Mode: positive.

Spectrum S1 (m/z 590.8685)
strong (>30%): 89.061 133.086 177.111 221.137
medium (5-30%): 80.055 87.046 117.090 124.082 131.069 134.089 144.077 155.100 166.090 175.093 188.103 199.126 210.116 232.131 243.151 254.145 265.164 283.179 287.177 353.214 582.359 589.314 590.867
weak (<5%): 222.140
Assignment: Small ions: 133.086 C6H13O3+, 89.061 C4H9O2+. Often a marker: 133.086 (polyethylene glycol unit), 89.061 (polyethylene glycol unit); isomers are possible. It comes off at 221 s.

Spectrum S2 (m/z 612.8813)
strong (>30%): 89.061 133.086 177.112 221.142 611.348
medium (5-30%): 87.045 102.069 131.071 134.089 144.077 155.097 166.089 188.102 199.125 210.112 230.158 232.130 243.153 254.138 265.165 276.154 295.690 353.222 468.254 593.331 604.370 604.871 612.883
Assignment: Small ions: 133.086 C6H13O3+, 131.071 C6H11O3+, 87.045 C4H7O2+. Often a marker: 133.086 (polyethylene glycol unit); isomers are possible. It comes off at 223 s.

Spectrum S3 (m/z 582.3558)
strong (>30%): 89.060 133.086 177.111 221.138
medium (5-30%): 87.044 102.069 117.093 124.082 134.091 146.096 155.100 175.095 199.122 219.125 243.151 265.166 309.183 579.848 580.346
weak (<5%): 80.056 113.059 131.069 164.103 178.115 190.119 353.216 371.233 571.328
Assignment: Small ions: 146.096 C10H12N+, 89.060 C4H9O2+, 87.044 C4H7O2+. Often a marker: 89.060 (polyethylene glycol unit); isomers are possible. It comes off at 222 s.

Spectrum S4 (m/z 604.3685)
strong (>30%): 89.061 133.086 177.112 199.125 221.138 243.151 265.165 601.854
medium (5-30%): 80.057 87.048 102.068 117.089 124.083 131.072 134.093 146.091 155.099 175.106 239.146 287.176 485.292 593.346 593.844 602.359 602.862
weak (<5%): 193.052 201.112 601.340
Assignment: Ion formula probably C30H54NO11+. A better scan would help confirm this. It comes off at 223 s.

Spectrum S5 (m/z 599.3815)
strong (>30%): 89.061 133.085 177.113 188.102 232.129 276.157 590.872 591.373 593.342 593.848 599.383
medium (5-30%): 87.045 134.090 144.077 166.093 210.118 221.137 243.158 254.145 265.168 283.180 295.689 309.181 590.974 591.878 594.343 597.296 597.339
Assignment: Small ions: 89.061 C4H9O2+, 87.045 C4H7O2+. Often a marker: 89.061 (polyethylene glycol unit); isomers are possible. It comes off at 221 s.

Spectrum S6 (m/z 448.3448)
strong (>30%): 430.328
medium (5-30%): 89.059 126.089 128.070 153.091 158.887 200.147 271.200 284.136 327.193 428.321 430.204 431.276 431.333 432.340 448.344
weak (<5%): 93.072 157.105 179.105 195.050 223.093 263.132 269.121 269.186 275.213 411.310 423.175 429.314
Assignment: Ion formula C27H46NO4+; adduct and structure open. Likely class: Steroids and steroid derivatives. A better scan would help confirm this. Confidence 0.98. It comes off at 235 s.
Fragment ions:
  m/z 448.344 precursor
  m/z 430.328 C27H44NO3+
  m/z 179.105 C11H15O2+
  m/z 153.091 C9H13O2+
  m/z 128.070 C6H10NO2+

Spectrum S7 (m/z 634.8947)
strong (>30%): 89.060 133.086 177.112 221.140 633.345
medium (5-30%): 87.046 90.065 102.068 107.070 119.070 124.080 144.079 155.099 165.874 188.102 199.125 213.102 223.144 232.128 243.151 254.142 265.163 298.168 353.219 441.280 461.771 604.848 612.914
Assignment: Small ions: 133.086 C6H13O3+, 119.070 C5H11O3+, 107.070 C4H11O3+, 89.060 C4H9O2+. Often a marker: 133.086 (polyethylene glycol unit), 89.060 (polyethylene glycol unit); isomers are possible. It comes off at 225 s.

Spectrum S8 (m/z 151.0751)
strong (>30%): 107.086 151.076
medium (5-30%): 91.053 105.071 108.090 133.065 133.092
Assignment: Ion formula C9H11O2+; adduct and structure open. A better scan would help confirm this. It comes off at 243 s.

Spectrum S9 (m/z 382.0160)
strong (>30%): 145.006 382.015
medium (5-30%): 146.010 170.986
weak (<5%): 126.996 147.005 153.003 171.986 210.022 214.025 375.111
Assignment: [M+H]+ of C14H11N3O6S2, probably 5'-Carboxy meloxicam, CN1C(C(=O)Nc2ncc(C(=O)O)s2)=C(O)c2ccccc2S1(=O)=O. Likely class: Benzothiazines. Confidence 0.79. It comes off at 243 s.
Fragment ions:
  m/z 382.015 precursor
  m/z 170.986 C5H3N2O3S+ (piece *C(=O)Nc1ncc(C(=O)O)s1)
  m/z 145.006 C4H5N2O2S+ (piece *Nc1ncc(C(=O)O)s1)
Possible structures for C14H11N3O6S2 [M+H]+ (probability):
  5'-Carboxy meloxicam, CN1C(C(=O)Nc2ncc(C(=O)O)s2)=C(O)c2ccccc2S1(=O)=O 79%
  none of these 21%

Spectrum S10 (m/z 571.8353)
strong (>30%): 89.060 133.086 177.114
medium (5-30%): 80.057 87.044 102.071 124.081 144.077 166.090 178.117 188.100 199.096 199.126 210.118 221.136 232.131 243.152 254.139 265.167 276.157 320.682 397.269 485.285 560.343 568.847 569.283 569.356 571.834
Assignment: Small ions: 89.060 C4H9O2+, 87.044 C4H7O2+. Often a marker: 89.060 (polyethylene glycol unit); isomers are possible. It comes off at 220 s.

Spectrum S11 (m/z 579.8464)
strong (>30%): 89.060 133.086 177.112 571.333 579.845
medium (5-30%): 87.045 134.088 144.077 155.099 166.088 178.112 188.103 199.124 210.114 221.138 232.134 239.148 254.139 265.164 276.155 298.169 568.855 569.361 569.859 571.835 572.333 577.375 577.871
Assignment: Small ions: 89.060 C4H9O2+, 87.045 C4H7O2+. Often a marker: 89.060 (polyethylene glycol unit); isomers are possible. It comes off at 220 s.

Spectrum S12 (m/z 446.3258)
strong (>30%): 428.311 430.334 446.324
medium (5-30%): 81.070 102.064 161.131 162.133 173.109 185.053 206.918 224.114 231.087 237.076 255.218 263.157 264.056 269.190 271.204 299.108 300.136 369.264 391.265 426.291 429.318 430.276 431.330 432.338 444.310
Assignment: Ion formula C27H44NO4+; adduct and structure open. A better scan would help confirm this. It comes off at 237 s.

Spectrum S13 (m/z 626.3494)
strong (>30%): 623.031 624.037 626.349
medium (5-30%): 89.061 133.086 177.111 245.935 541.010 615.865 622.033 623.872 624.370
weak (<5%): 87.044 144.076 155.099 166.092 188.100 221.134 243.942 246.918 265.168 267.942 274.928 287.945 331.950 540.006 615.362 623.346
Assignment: Ion formula probably C30H53NNaO11+. Another ion of the same compound would help confirm this. Some main peaks are unassigned, so the spectrum may be mixed. It comes off at 224 s.

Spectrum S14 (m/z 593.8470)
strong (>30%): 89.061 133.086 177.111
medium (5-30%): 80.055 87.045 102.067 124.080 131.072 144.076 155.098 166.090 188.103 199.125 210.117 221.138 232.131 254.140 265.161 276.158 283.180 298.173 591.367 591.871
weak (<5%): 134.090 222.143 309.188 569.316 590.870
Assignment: Small ions: 144.076 C5H10N3O2+, 133.086 C6H13O3+. Often a marker: 133.086 (polyethylene glycol unit); isomers are possible. It comes off at 221 s.

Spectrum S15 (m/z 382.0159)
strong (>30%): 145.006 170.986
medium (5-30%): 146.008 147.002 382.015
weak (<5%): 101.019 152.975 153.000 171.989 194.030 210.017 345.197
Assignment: [M+H]+ of C14H11N3O6S2, probably 5'-Carboxy meloxicam, CN1C(C(=O)Nc2ncc(C(=O)O)s2)=C(O)c2ccccc2S1(=O)=O. Likely class: Benzothiazines. Confidence 0.79. It comes off at 241 s.
Fragment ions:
  m/z 382.015 precursor
  m/z 170.986 C5H3N2O3S+ (piece *C(=O)Nc1ncc(C(=O)O)s1)
  m/z 145.006 C4H5N2O2S+ (piece *Nc1ncc(C(=O)O)s1)
Possible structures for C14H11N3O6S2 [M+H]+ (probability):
  5'-Carboxy meloxicam, CN1C(C(=O)Nc2ncc(C(=O)O)s2)=C(O)c2ccccc2S1(=O)=O 79%
  none of these 21%

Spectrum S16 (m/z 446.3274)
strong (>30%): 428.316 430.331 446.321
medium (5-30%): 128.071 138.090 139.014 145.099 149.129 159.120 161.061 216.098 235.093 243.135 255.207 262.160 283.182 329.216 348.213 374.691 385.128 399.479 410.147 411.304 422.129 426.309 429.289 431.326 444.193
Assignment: Ion formula C27H44NO4+; adduct and structure open. It comes off at 238 s.

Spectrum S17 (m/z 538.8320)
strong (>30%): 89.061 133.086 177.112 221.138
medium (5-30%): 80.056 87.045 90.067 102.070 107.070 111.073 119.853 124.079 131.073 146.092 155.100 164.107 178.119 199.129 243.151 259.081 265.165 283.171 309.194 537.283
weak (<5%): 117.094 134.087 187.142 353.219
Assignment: Small ions: 133.086 C6H13O3+, 107.070 C4H11O3+. Often a marker: 133.086 (polyethylene glycol unit); isomers are possible. It comes off at 219 s.

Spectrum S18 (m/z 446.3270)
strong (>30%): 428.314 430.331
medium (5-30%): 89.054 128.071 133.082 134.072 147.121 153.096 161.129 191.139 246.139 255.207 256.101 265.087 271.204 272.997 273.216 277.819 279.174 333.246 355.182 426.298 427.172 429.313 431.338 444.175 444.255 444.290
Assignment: Ion formula C27H44NO4+; adduct and structure open. A better scan would help confirm this. It comes off at 239 s.

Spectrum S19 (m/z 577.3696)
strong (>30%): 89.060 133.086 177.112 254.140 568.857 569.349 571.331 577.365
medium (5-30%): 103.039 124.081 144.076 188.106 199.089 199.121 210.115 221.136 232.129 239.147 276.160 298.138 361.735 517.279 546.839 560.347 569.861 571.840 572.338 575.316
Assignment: Small ions: 103.039 C4H7O3+, 89.060 C4H9O2+. Often a marker: 89.060 (polyethylene glycol unit); isomers are possible. It comes off at 220 s.

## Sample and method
Source: Homo sapiens
Acquired on: maXis
Study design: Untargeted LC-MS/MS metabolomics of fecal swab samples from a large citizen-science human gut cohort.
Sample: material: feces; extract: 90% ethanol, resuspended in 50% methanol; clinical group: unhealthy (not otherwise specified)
Dataset: AmericanGut3K dataset
Repository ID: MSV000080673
